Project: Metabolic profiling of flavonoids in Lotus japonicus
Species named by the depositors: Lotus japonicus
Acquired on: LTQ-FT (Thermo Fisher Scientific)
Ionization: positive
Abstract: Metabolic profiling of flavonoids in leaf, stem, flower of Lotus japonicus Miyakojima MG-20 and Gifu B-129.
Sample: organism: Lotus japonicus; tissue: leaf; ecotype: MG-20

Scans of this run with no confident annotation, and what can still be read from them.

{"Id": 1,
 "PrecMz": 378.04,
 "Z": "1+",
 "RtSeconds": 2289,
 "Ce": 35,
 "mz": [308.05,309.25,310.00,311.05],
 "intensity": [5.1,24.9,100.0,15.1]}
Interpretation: Tentative composition C15H17Cl3N3O2+. What was isolated is the M+2 isotope of that ion.

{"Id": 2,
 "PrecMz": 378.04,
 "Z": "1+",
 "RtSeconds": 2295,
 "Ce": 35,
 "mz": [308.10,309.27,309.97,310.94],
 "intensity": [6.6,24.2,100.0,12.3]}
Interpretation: Tentative composition C15H17Cl3N3O2+. What was isolated is the M+2 isotope of that ion.

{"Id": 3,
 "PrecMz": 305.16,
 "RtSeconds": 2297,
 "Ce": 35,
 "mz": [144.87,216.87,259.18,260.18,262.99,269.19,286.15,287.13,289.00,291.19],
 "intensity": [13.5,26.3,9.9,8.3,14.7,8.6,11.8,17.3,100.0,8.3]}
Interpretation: Tentative composition C12H26NaO7+. This spectrum alone may not be enough to confirm it.

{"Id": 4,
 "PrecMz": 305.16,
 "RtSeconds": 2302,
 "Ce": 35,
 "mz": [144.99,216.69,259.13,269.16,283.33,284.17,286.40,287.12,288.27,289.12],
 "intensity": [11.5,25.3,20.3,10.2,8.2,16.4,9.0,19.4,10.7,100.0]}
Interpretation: Tentative composition C14H25O7+. This spectrum alone may not be enough to confirm it.

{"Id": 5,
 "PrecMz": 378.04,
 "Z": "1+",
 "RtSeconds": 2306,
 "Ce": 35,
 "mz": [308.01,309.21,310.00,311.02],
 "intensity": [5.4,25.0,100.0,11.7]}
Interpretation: Tentative composition C15H17Cl3N3O2+. What was isolated is the M+2 isotope of that ion.

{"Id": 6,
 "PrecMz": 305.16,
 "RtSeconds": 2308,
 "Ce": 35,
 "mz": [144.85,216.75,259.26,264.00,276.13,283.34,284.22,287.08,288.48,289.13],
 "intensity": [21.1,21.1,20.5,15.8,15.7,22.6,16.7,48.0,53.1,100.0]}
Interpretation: Tentative composition C12H26NaO7+. This spectrum alone may not be enough to confirm it.

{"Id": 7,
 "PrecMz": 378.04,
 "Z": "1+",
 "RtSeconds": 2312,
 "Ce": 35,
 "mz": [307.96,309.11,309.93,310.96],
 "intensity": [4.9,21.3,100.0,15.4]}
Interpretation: Tentative composition C15H17Cl3N3O2+. What was isolated is the M+2 isotope of that ion.

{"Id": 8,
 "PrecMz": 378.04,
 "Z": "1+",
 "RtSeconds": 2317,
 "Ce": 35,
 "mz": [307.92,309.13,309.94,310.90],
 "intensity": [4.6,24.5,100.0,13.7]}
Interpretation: Tentative composition C15H17Cl3N3O2+. What was isolated is the M+2 isotope of that ion.

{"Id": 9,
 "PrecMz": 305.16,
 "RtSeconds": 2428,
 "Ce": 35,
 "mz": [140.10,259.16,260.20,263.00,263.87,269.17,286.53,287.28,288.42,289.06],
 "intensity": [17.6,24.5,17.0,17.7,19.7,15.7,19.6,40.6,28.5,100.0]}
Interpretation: Tentative composition C12H26NaO7+. This spectrum alone may not be enough to confirm it. The spectrum may be mixed.

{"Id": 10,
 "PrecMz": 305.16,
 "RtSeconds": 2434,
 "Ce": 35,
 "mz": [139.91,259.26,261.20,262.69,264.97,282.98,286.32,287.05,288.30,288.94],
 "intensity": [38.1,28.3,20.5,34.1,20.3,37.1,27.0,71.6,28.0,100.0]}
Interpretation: Tentative composition C12H26NaO7+. This spectrum alone may not be enough to confirm it.

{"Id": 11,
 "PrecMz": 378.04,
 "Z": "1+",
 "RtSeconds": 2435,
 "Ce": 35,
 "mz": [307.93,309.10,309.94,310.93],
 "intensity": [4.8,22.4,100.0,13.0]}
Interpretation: Tentative composition C15H17Cl3N3O2+. What was isolated is the M+2 isotope of that ion.

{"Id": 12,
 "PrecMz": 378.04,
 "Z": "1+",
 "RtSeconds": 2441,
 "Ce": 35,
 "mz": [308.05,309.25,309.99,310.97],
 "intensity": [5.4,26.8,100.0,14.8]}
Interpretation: Tentative composition C15H17Cl3N3O2+. What was isolated is the M+2 isotope of that ion.

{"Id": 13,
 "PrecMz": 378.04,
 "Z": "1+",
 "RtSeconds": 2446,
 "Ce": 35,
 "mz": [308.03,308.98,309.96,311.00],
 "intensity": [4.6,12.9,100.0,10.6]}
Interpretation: Tentative composition C15H17Cl3N3O2+. What was isolated is the M+2 isotope of that ion.

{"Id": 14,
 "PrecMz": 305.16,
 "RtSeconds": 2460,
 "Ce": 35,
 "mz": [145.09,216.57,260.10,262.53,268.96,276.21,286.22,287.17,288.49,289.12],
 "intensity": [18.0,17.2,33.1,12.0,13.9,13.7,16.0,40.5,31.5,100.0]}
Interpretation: Tentative composition C12H26NaO7+. This spectrum alone may not be enough to confirm it.

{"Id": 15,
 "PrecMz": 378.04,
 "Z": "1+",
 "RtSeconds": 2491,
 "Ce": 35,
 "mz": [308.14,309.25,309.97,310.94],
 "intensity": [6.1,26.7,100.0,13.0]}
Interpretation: [M+H]+ of C15H16Cl3N3O2, probably Prochloraz, CCCN(CCOc1c(Cl)cc(Cl)cc1Cl)C(=O)n1ccnc1. What was isolated is the M+2 isotope of that ion.

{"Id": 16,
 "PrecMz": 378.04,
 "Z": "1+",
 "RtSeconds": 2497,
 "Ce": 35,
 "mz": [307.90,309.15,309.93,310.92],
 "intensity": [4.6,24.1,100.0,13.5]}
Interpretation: Tentative composition C15H17Cl3N3O2+. What was isolated is the M+2 isotope of that ion.

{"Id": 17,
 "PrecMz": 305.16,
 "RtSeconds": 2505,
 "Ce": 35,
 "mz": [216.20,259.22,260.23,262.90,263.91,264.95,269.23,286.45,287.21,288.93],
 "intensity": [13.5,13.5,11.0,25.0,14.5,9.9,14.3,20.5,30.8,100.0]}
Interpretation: Tentative composition C12H26NaO7+. This spectrum alone may not be enough to confirm it. The spectrum may be mixed.

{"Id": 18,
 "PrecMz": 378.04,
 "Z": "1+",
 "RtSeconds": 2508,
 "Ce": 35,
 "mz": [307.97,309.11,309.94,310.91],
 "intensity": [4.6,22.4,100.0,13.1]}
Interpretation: Tentative composition C15H17Cl3N3O2+. What was isolated is the M+2 isotope of that ion.

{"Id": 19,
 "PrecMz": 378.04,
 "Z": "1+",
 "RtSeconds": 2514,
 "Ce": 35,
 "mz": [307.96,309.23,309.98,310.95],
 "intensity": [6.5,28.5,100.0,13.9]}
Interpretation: [M+H]+ of C15H16Cl3N3O2, probably Prochloraz, CCCN(CCOc1c(Cl)cc(Cl)cc1Cl)C(=O)n1ccnc1. What was isolated is the M+2 isotope of that ion.

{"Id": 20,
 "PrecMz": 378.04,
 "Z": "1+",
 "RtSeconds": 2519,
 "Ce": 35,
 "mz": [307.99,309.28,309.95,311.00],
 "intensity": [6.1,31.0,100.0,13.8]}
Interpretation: Tentative composition C15H17Cl3N3O2+. What was isolated is the M+2 isotope of that ion.

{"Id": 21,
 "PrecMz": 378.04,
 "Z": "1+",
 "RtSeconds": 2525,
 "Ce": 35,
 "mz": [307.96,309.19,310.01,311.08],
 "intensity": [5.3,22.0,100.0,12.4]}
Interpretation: Tentative composition C15H17Cl3N3O2+. What was isolated is the M+2 isotope of that ion.

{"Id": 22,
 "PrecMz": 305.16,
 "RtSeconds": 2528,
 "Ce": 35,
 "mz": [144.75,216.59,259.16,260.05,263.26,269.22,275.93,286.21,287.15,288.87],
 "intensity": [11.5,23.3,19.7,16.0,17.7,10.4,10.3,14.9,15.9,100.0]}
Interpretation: Tentative composition C12H26NaO7+. This spectrum alone may not be enough to confirm it. The spectrum may be mixed.

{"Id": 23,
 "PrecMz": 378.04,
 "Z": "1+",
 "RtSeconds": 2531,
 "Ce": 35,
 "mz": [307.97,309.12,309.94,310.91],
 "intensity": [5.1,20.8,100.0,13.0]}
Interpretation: Tentative composition C15H17Cl3N3O2+. What was isolated is the M+2 isotope of that ion.

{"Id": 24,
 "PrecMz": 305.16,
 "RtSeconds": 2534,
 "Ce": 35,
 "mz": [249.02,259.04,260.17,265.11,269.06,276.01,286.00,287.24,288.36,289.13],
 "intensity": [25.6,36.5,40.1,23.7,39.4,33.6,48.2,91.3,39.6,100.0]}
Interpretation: Tentative composition C12H26NaO7+. This spectrum alone may not be enough to confirm it.

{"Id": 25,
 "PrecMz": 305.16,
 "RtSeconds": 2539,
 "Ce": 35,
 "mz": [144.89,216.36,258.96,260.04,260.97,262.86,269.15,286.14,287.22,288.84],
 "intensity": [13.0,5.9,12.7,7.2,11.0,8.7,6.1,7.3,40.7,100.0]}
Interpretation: Tentative composition C12H26NaO7+. This spectrum alone may not be enough to confirm it. The spectrum may be mixed.

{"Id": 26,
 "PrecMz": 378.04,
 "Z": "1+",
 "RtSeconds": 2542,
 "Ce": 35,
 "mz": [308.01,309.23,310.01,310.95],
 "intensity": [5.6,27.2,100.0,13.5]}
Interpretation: Tentative composition C15H17Cl3N3O2+. What was isolated is the M+2 isotope of that ion.

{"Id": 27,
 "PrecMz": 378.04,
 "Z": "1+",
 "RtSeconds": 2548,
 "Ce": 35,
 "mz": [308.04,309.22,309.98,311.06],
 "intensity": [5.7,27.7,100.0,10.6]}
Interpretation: Tentative composition C15H17Cl3N3O2+. What was isolated is the M+2 isotope of that ion.

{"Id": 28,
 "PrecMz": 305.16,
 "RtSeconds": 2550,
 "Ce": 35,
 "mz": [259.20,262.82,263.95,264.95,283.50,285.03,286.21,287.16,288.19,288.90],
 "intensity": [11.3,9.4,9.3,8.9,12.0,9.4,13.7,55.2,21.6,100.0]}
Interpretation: Tentative composition C12H26NaO7+. This spectrum alone may not be enough to confirm it.

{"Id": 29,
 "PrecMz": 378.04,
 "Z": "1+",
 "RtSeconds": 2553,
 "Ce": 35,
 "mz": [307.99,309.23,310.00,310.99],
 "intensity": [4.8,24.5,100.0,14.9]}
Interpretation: Tentative composition C15H17Cl3N3O2+. What was isolated is the M+2 isotope of that ion.

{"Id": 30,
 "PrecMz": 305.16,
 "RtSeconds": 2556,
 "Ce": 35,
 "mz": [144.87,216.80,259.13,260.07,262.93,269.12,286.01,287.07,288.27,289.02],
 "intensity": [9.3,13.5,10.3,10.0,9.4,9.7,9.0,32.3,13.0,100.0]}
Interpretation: Tentative composition C12H26NaO7+. This spectrum alone may not be enough to confirm it. The spectrum may be mixed.

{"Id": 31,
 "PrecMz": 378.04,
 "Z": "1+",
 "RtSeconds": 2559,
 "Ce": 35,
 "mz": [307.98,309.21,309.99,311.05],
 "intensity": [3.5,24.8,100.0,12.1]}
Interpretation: Tentative composition C15H17Cl3N3O2+. What was isolated is the M+2 isotope of that ion.

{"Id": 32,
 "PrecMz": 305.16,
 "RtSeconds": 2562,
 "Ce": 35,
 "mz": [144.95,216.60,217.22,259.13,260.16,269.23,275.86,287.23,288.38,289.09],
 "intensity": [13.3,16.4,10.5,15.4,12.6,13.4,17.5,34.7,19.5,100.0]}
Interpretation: Tentative composition C12H26NaO7+. This spectrum alone may not be enough to confirm it.

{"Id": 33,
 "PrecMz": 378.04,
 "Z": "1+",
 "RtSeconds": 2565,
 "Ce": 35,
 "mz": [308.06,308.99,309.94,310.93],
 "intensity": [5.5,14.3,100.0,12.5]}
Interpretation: Tentative composition C15H17Cl3N3O2+. What was isolated is the M+2 isotope of that ion.

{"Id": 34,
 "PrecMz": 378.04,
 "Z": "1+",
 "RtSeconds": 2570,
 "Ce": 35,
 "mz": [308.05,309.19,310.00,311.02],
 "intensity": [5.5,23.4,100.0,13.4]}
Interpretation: Tentative composition C15H17Cl3N3O2+. What was isolated is the M+2 isotope of that ion.
